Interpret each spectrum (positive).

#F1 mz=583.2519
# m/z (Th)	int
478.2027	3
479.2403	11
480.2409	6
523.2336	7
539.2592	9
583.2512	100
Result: Ion formula probably C30H40NaO10+. Retention time: 383 s.
Peak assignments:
- 583.2512: C30H40NaO10+ precursor
- 523.2336: C28H36NaO8+ (C2H4O2 lost)
- 480.2409: C25H36O9+•
- 479.2403: C27H36NaO6+
- 478.2027: C28H30O7+•

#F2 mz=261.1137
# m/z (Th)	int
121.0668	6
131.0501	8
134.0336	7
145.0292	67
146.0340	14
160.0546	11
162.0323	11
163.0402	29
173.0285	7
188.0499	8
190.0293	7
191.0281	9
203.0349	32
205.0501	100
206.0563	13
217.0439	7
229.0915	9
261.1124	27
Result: Ion formula probably C15H17O4+. Class: Coumarins and derivatives. This scan alone may not settle the call. Retention time: 359 s.
Ranked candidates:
- Meranzin, COc1ccc2ccc(=O)oc2c1CC(O)C(C)(C)O as [M+H-H2O]+: 0.10
- Isomeranzin, COc1ccc2ccc(=O)oc2c1CC(=O)C(C)C as [M+H]+: 0.08
- Meranzin, COc1ccc2ccc(=O)oc2c1CC1OC1(C)C as [M+H]+: 0.07
- other: 0.75
Peak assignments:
- 261.1124: C15H17O4+ precursor
- 205.0501: C11H9O4+ (C4H8 lost)
- 203.0349: C11H7O4+ (C4H10 lost)
- 163.0402: C9H7O3+ (C6H10O lost)
- 162.0323: C9H6O3+•
- 145.0292: C9H5O2+
- 131.0501: C9H7O+

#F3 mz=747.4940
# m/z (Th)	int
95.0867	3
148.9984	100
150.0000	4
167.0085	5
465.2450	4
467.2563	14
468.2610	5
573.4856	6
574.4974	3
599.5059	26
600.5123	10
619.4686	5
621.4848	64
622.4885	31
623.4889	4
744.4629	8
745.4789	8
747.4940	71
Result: [M+Na]+ of C41H73O8P; a weak lead is CCCCCC=CCC=CCCCCCCCC(=O)OCC(COP(=O)(O)OCC)OC(=O)CCCCCCCC=CCC=CCCCCC or something close to it. Class: Glycerophospholipids. Retention time: 745 s.
Ranked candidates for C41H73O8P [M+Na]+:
- CCCCCC=CCC=CCCCCCCCC(=O)OCC(COP(=O)(O)OCC)OC(=O)CCCCCCCC=CCC=CCCCCC: 0.52
- CCCC=CCC=CCCCCCCCC(=O)OCC(COP(=O)(O)OCC)OC(=O)CCCCCCCCCC=CCC=CCCCCC: 0.07
- CCCCC=CCC=CCCCCCCCC(=O)OCC(COP(=O)(O)OCC)OC(=O)CCCCCCCC=CCC=CCCCCCC: 0.03
- other: 0.38
Peak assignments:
- 747.4940: C41H73NaO8P+ precursor
- 167.0085: C2H9NaO5P+
- 148.9984: C2H7NaO4P+

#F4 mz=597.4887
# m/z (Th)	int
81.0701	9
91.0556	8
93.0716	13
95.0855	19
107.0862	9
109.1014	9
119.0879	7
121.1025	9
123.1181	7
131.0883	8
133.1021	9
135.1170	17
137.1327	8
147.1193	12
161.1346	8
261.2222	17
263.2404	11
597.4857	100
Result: Low-mass fragments fit 137.1327 C10H17+, 135.1170 C10H15+, 133.1021 C10H13+, 123.1181 C9H15+, 121.1025 C9H13+, 109.1014 C8H13+, 107.0862 C8H11+, 95.0855 C7H11+, 91.0556 C7H7+, 81.0701 C6H9+. Possible markers: 91.0556 (benzyl or tropylium). Retention time: 609 s.

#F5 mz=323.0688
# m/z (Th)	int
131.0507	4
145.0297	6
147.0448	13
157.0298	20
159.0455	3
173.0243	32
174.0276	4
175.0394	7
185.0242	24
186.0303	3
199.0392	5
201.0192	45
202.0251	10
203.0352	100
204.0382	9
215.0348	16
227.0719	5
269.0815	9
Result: [M+H]+ of C16H15ClO5; best candidate, uncertain: CC(C)(Cl)C(O)COc1c2occc2cc2ccc(=O)oc12. Retention time: 338 s.
Ranked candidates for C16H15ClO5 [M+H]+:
- CC(C)(Cl)C(O)COc1c2occc2cc2ccc(=O)oc12: 0.58
- other: 0.42
Peak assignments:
- 269.0815: C16H13O4+ (H3ClO lost)
- 227.0719: C14H11O3+ (C2H5ClO2 lost)
- 215.0348: C12H7O4+
- 203.0352: C11H7O4+
- 175.0394: C10H7O3+
- 147.0448: C9H7O2+
- 145.0297: C9H5O2+

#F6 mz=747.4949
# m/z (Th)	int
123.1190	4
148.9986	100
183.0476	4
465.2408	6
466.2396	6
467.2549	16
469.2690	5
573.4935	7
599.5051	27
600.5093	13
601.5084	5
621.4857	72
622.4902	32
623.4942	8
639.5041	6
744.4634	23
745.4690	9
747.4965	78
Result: [M+Na]+ of C41H73O8P; a weak lead is CCCCCC=CCC=CCCCCCCCC(=O)OCC(COP(=O)(O)OCC)OC(=O)CCCCCCCC=CCC=CCCCCC or something close to it. Class: Glycerophospholipids. Retention time: 775 s.
Ranked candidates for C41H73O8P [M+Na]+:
- CCCCCC=CCC=CCCCCCCCC(=O)OCC(COP(=O)(O)OCC)OC(=O)CCCCCCCC=CCC=CCCCCC: 0.51
- CCCC=CCC=CCCCCCCCC(=O)OCC(COP(=O)(O)OCC)OC(=O)CCCCCCCCCC=CCC=CCCCCC: 0.07
- CCCCC=CCC=CCCCCCCCC(=O)OCC(COP(=O)(O)OCC)OC(=O)CCCCCCCC=CCC=CCCCCCC: 0.03
- other: 0.39
Peak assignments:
- 747.4965: C41H73NaO8P+ precursor
- 639.5041: C41H67O5+
- 573.4935: C37H65O4+
- 469.2690: C23H43NaO6P+
- 467.2549: C23H41NaO6P+
- 148.9986: C2H7NaO4P+

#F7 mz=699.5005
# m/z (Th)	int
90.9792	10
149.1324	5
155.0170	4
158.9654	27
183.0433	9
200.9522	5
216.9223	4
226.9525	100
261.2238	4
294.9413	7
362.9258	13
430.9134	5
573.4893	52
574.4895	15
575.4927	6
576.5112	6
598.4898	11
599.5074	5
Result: Ion formula probably C39H72O8P+. Much of the strong signal is not assigned to this ion. Retention time: 789 s.

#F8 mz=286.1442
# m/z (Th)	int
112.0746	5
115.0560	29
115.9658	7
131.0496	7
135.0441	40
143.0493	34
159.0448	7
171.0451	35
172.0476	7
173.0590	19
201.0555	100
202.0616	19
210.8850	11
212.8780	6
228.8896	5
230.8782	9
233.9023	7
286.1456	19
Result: Composition C17H20NO3+; not identified further. Class: Benzodioxoles. This scan alone may not settle the call. Retention time: 635 s.
Peak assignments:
- 286.1456: C17H20NO3+ precursor
- 201.0555: C12H9O3+ (C5H11N lost)
- 171.0451: C11H7O2+
- 159.0448: C10H7O2+
- 143.0493: C10H7O+
- 135.0441: C8H7O2+
- 131.0496: C9H7O+

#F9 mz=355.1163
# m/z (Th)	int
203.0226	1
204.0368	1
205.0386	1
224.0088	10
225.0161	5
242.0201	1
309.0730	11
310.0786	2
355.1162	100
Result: [M+Na]+ of C18H20O6; best candidate, uncertain: CCOC(C)(C)C(O)COc1c2occc2cc2ccc(=O)oc12. Class: Coumarins and derivatives. Retention time: 333 s.
Ranked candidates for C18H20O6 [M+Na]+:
- CCOC(C)(C)C(O)COc1c2occc2cc2ccc(=O)oc12: 0.63
- other: 0.37
Peak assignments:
- 355.1162: C18H20NaO6+ precursor
- 309.0730: C16H14NaO5+ (C2H6O lost)
- 242.0201: C11H7NaO5+•
- 225.0161: C11H6NaO4+

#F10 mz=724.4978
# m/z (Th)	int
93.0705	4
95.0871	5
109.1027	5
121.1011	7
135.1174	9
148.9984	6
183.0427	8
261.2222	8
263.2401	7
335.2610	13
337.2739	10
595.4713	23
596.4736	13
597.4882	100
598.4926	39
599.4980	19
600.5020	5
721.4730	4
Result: Ion formula probably C39H73NaO8P+. What was isolated is the M+1 isotope of that ion. Retention time: 600 s.

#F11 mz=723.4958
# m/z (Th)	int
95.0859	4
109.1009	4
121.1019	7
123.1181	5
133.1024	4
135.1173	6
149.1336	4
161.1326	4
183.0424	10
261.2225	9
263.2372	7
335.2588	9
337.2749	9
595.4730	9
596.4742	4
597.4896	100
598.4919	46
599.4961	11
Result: Ion C41H72O8P+, likely [M+H]+ of C41H71O8P; structure open. Retention time: 604 s.

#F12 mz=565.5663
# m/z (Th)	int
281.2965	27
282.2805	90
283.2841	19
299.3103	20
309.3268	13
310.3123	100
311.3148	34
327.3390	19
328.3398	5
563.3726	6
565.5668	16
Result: [M+H]+ of C36H72N2O2; a weak lead is N-[2-(hexadecanoylamino)ethyl]octadecanamide, CCCCCCCCCCCCCCCCCC(=O)NCCNC(=O)CCCCCCCCCCCCCCC or something close to it. Class: Fatty Acyls. Retention time: 786 s.
Ranked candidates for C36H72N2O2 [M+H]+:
- N-[2-(hexadecanoylamino)ethyl]octadecanamide, CCCCCCCCCCCCCCCCCC(=O)NCCNC(=O)CCCCCCCCCCCCCCC: 0.64
- other: 0.36
Peak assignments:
- 565.5668: C36H73N2O2+ precursor
- 327.3390: C20H43N2O+
- 310.3123: C20H40NO+
- 309.3268: C20H41N2+
- 282.2805: C18H36NO+
- 281.2965: C18H37N2+

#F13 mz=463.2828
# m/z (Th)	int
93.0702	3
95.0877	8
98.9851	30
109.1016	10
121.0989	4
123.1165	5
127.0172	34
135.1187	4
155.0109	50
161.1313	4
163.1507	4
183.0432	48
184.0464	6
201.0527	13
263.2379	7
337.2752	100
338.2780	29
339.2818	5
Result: [M+H]+ of C23H43O7P; a weak lead is CCCCCC=CCC=CCCCCCCCC(=O)OCC(O)COP(=O)(O)OCC or something close to it. Class: Glycerophospholipids. Retention time: 451 s.
Ranked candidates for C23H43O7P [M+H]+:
- CCCCCC=CCC=CCCCCCCCC(=O)OCC(O)COP(=O)(O)OCC: 0.41
- CCCCCC=CCC=CCCCCCCCC(=O)OC(CO)COP(=O)(O)OCC (in silico): 0.05
- other: 0.54
Peak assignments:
- 337.2752: C21H37O3+
- 263.2379: C18H31O+
- 201.0527: C5H14O6P+
- 183.0432: C5H12O5P+
- 155.0109: C3H8O5P+
- 127.0172: C2H8O4P+
- 123.1165: C9H15+
- 109.1016: C8H13+
- 98.9851: H4O4P+

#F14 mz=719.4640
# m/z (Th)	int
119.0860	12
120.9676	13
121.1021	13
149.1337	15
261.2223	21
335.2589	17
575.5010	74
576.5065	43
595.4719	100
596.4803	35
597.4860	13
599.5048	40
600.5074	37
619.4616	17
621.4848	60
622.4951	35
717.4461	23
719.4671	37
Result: Ion C39H69NaO8P+, likely [M+Na]+ of C39H69O8P; structure open. Class: Glycerophospholipids. Retention time: 587 s.
Peak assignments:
- 719.4671: C39H69NaO8P+ precursor
- 622.4951: C39H67NaO4+•
- 621.4848: C39H66NaO4+ (H3PO4 lost)
- 599.5048: C37H68NaO4+
- 596.4803: C37H65NaO4+•
- 595.4719: C37H64NaO4+
- 261.2223: C18H29O+
- 149.1337: C11H17+
- 121.1021: C9H13+
- 119.0860: C9H11+

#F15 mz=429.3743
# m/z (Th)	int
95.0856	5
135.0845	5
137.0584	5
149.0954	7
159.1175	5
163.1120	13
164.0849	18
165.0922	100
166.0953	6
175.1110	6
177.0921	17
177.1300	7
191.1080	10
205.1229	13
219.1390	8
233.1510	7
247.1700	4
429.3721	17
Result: Ion C29H49O2+, likely [M+H]+ of C29H48O2; structure open. Class: Prenol lipids. Retention time: 591 s.
Ranked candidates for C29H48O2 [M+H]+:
- C=C(C)CCCC(C)CCCC(C)CCCC1(C)CCc2c(C)c(O)c(C)c(C)c2O1: 0.30
- C=C(C)C(CCC(C)CCCC(C)C)CCC1(C)CCc2c(C)c(O)c(C)c(C)c2O1: 0.03
- other: 0.67
Peak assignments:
- 429.3721: C29H49O2+ precursor
- 247.1700: C16H23O2+
- 219.1390: C14H19O2+
- 205.1229: C13H17O2+
- 191.1080: C12H15O2+
- 177.0921: C11H13O2+
- 165.0922: C10H13O2+
- 164.0849: C10H12O2+•
- 163.1120: C11H15O+
- 159.1175: C12H15+
- 95.0856: C7H11+

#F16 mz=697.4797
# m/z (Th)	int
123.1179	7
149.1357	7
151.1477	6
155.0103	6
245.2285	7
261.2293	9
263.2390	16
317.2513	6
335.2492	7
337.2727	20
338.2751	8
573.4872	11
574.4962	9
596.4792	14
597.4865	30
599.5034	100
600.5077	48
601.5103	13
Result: Tentatively the lipid PA 36:4 (C39H69O8P, [M+H]+). Retention time: 584 s.
Peak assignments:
- 599.5034: C39H67O4+ (H3PO4 lost)
- 596.4792: C39H64O4+•
- 573.4872: C37H65O4+
- 317.2513: C21H33O2+
- 263.2390: C18H31O+
- 245.2285: C18H29+
- 155.0103: C3H8O5P+
- 123.1179: C9H15+

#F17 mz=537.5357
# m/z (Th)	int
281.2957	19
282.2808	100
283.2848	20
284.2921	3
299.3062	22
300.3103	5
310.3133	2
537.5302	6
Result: [M+H]+ of C34H68N2O2; a weak lead is N-[2-(hexadecanoylamino)ethyl]hexadecanamide, CCCCCCCCCCCCCCCC(=O)NCCNC(=O)CCCCCCCCCCCCCCC or something close to it. Class: Fatty Acyls. Retention time: 716 s.
Ranked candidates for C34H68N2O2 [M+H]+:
- N-[2-(hexadecanoylamino)ethyl]hexadecanamide, CCCCCCCCCCCCCCCC(=O)NCCNC(=O)CCCCCCCCCCCCCCC: 0.68
- other: 0.32
Peak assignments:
- 299.3062: C18H39N2O+
- 282.2808: C18H36NO+
- 281.2957: C18H37N2+

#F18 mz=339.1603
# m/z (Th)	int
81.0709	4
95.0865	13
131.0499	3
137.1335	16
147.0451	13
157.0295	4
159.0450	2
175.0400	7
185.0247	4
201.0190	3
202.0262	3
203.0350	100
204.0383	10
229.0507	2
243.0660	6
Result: [M+H]+ of C21H22O4; probably 8-geranyloxypsoralen, CC(C)=CCCC(C)=CCOc1c2occc2cc2ccc(=O)oc12 or a near isomer. Class: Coumarins and derivatives. Retention time: 459 s.
Ranked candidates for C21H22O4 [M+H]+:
- 8-geranyloxypsoralen, CC(C)=CCCC(C)=CCOc1c2occc2cc2ccc(=O)oc12: 0.26
- CC1=C(COc2c3occc3cc3ccc(=O)oc23)CC(C)(C)CC1: 0.08
- other: 0.66
Peak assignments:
- 243.0660: C14H11O4+ (C7H12 lost)
- 203.0350: C11H7O4+
- 175.0400: C10H7O3+
- 147.0451: C9H7O2+
- 137.1335: C10H17+
- 95.0865: C7H11+
- 81.0709: C6H9+

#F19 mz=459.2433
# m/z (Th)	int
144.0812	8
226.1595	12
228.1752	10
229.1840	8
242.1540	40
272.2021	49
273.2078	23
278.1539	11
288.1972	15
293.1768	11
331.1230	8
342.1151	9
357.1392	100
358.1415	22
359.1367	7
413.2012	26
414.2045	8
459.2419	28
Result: Neutral losses: C2H6O to 413.2012. Low-mass fragments fit 144.0812 C10H10N+. Retention time: 410 s.

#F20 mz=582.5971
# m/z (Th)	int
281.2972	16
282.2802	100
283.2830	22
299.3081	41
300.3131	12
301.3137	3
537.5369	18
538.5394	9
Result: [M+NH4]+ of C36H72N2O2; probably N-[2-(hexadecanoylamino)ethyl]octadecanamide, CCCCCCCCCCCCCCCCCC(=O)NCCNC(=O)CCCCCCCCCCCCCCC or a near isomer. Retention time: 718 s.
Ranked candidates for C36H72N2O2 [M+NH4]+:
- N-[2-(hexadecanoylamino)ethyl]octadecanamide, CCCCCCCCCCCCCCCCCC(=O)NCCNC(=O)CCCCCCCCCCCCCCC: 0.71
- other: 0.29
Peak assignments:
- 537.5369: C34H69N2O2+ (C2H7N lost)
- 299.3081: C18H39N2O+
- 282.2802: C18H36NO+
- 281.2972: C18H37N2+

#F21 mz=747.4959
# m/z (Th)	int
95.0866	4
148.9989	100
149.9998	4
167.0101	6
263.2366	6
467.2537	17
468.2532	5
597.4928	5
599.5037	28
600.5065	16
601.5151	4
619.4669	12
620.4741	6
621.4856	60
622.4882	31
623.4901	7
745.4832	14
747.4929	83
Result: [M+Na]+ of C41H73O8P; a weak lead is CCCCCC=CCC=CCCCCCCCC(=O)OCC(COP(=O)(O)OCC)OC(=O)CCCCCCCC=CCC=CCCCCC or something close to it. Retention time: 715 s.
Ranked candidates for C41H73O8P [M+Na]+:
- CCCCCC=CCC=CCCCCCCCC(=O)OCC(COP(=O)(O)OCC)OC(=O)CCCCCCCC=CCC=CCCCCC: 0.52
- CCCC=CCC=CCCCCCCCC(=O)OCC(COP(=O)(O)OCC)OC(=O)CCCCCCCCCC=CCC=CCCCCC: 0.07
- CCCCC=CCC=CCCCCCCCC(=O)OCC(COP(=O)(O)OCC)OC(=O)CCCCCCCC=CCC=CCCCCCC: 0.03
- other: 0.38
Peak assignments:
- 747.4929: C41H73NaO8P+ precursor
- 597.4928: C39H65O4+
- 467.2537: C23H41NaO6P+
- 148.9989: C2H7NaO4P+

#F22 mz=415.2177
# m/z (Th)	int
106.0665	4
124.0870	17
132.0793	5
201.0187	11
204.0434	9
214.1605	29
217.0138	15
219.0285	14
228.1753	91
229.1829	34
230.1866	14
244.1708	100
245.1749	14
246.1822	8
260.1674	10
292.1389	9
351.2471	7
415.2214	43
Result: Ion formula probably C22H31N4O2S+. Retention time: 418 s.
Peak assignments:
- 415.2214: C22H31N4O2S+ precursor
- 292.1389: C16H22NO2S+
- 244.1708: C16H22NO+
- 229.1829: C16H23N+•
- 228.1753: C16H22N+
- 214.1605: C15H20N+
- 124.0870: C6H10N3+
- 106.0665: C7H8N+

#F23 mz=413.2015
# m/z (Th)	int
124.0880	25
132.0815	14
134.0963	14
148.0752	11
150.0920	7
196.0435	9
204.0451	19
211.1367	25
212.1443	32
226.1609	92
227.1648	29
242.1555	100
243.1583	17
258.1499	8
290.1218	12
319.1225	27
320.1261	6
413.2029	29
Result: Low-mass fragments fit 132.0815 C9H10N+. Formula candidates: C22H29N4O2S+ (score 0.19, explains 95%). Retention time: 400 s.

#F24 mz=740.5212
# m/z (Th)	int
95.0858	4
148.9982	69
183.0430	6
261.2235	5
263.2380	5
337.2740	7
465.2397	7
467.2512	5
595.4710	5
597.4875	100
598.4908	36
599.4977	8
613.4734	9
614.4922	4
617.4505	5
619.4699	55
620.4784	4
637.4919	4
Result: Ion formula probably C41H75NO8P+. Class: Glycerophospholipids. Retention time: 609 s.
Peak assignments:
- 619.4699: C34H68O7P+
- 614.4922: C35H69NO5P+
- 595.4710: C32H68O7P+
- 337.2740: C21H37O3+
- 263.2380: C18H31O+
- 261.2235: C18H29O+
- 183.0430: C5H12O5P+
- 95.0858: C7H11+

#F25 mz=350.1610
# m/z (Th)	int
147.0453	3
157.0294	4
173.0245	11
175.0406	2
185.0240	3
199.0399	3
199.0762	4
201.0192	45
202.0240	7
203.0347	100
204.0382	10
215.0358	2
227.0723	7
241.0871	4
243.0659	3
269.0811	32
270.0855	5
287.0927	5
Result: [M+NH4]+ of C18H20O6; best candidate, uncertain: CCOC(C)(C)C(O)COc1c2occc2cc2ccc(=O)oc12. Class: Coumarins and derivatives. Retention time: 334 s.
Ranked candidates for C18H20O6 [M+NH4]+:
- CCOC(C)(C)C(O)COc1c2occc2cc2ccc(=O)oc12: 0.57
- other: 0.43
Peak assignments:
- 287.0927: C16H15O5+ (C2H9NO lost)
- 269.0811: C16H13O4+ (C2H11NO2 lost)
- 241.0871: C15H13O3+
- 203.0347: C11H7O4+

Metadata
Source given for the study: food metagenome
Mass spectrometer: maXis
Food category: food_source_plant
Extract: ethanol-water (19:1)
Setting: solid material, frozen
Method: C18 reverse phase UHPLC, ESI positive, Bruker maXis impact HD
Material: Lime_raw
Project: GFOP - Food - Beverage - Data set 1
